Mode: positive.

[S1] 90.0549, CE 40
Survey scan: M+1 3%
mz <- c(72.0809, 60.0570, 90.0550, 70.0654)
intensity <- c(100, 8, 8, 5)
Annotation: Composition C3H8NO2+; not identified further. Much of the strong signal is not assigned to this ion. RT = 730 s

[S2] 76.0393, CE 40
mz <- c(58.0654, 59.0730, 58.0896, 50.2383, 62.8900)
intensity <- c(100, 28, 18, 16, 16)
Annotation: Best ion formula, uncertain: C2H6NO2+. Much of the strong signal is not assigned to this ion. RT = 709 s

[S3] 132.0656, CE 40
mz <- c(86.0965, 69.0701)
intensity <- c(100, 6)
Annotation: Composition C5H10NO3+; not identified further. A better scan would help confirm this. Much of the strong signal is not assigned to this ion. The spectrum may be mixed. RT = 714 s

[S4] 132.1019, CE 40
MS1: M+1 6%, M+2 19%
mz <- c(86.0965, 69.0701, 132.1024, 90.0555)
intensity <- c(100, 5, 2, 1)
assignment <- c("C5H12N+ loss of CH2O2", "C5H9+ loss of CH5NO2", "C6H14NO2+ (precursor)", NA)
Annotation: Ion C6H14NO2+, likely [M+H]+ of C6H13NO2; structure open. Class: Carboxylic acids and derivatives. RT = 712 s.
Chance of each structure for C6H13NO2 [M+H]+: Leucine, CC(C)CC(N)C(=O)O (0.34) | Isoleucine, CCC(C)C(N)C(=O)O (0.08) | other (0.58)

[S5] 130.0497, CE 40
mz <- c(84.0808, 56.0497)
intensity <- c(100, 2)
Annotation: Best ion formula, uncertain: C5H8NO3+. Much of the strong signal is not assigned to this ion. The spectrum may be mixed. RT = 726 s

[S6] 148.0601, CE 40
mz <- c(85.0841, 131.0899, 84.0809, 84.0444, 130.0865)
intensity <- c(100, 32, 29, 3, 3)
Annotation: Composition C5H10NO4+; not identified further. Much of the strong signal is not assigned to this ion. The spectrum may be mixed. RT = 728 s

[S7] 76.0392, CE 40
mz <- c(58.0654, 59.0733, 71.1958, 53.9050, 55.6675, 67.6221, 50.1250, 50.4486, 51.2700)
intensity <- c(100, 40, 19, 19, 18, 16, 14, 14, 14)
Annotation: Best ion formula, uncertain: C2H6NO2+. Much of the strong signal is not assigned to this ion. RT = 733 s

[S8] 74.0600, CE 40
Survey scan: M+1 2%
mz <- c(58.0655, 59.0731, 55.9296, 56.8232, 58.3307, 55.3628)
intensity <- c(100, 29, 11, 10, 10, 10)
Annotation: Composition C3H8NO+; not identified further. RT = 698 s

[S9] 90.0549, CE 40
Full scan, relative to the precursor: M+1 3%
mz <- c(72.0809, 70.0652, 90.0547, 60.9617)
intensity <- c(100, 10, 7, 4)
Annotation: Best ion formula, uncertain: C3H8NO2+. Much of the strong signal is not assigned to this ion. RT = 695 s

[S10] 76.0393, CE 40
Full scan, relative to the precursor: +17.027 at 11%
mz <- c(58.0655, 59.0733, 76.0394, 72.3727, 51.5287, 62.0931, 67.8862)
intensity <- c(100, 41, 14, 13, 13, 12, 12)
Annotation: Best ion formula, uncertain: C2H6NO2+. Much of the strong signal is not assigned to this ion. RT = 721 s

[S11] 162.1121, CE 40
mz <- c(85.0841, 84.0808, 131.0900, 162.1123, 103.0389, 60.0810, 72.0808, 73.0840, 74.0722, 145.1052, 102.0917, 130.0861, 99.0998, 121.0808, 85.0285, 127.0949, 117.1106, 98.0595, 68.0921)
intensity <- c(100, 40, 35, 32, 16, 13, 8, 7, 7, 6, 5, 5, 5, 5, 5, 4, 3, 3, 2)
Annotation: Best ion formula, uncertain: C7H16NO3+. Much of the strong signal is not assigned to this ion. The spectrum may be mixed. RT = 733 s

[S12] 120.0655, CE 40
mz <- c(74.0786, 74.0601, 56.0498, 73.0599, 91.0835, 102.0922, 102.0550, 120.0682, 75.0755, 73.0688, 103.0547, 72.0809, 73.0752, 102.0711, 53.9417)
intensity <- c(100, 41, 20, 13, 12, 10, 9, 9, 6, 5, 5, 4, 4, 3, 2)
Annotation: Composition C4H10NO3+; not identified further. The spectrum may be mixed. RT = 724 s

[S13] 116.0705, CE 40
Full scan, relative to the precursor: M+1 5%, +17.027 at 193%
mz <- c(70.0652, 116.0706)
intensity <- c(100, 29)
assignment <- c("C4H8N+ loss of CH2O2", "C5H10NO2+ (precursor)")
Annotation: Ion C5H10NO2+, likely [M+H]+ of C5H9NO2; structure open. Class: Carboxylic acids and derivatives. A better scan would help confirm this. RT = 720 s.
Chance of each structure for C5H9NO2 [M+H]+: Proline, O=C(O)C1CCCN1 (0.32) | Allylglycine, C=CCC(N)C(=O)O (0.03) | other (0.65)

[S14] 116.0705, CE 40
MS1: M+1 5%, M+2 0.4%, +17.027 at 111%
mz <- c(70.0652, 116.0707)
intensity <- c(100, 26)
assignment <- c("C4H8N+ pyrrolinium (proline/pyrrolidine immonium)", "C5H10NO2+ (precursor)")
Annotation: [M+H]+ of C5H9NO2: Proline, O=C(O)C1CCCN1. Class: Carboxylic acids and derivatives. A better scan would help confirm this. RT = 696 s.
Chance of each structure for C5H9NO2 [M+H]+: Proline, O=C(O)C1CCCN1 (0.90) | other (0.10)

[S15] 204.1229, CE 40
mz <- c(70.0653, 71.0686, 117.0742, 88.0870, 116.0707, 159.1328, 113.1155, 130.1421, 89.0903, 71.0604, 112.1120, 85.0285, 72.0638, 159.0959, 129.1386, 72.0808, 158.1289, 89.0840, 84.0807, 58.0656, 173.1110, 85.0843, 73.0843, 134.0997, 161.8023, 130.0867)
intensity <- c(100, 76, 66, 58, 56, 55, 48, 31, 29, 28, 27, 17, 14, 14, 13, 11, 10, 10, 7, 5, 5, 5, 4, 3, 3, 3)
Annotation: Best ion formula, uncertain: C9H18NO4+. Much of the strong signal is not assigned to this ion. The spectrum may be mixed. RT = 703 s

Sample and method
Organism: Mus musculus
Mass spectrometer: Thermo Q Exactive Orbitrap
Run details: material: tumor interstitial fluid (pancreatic ductal adenocarcinoma); genotype: control (Arg1fl/fl); chromatography: HILIC; XBridge Amide (100 x 4.6mm,3.5um)
Dataset: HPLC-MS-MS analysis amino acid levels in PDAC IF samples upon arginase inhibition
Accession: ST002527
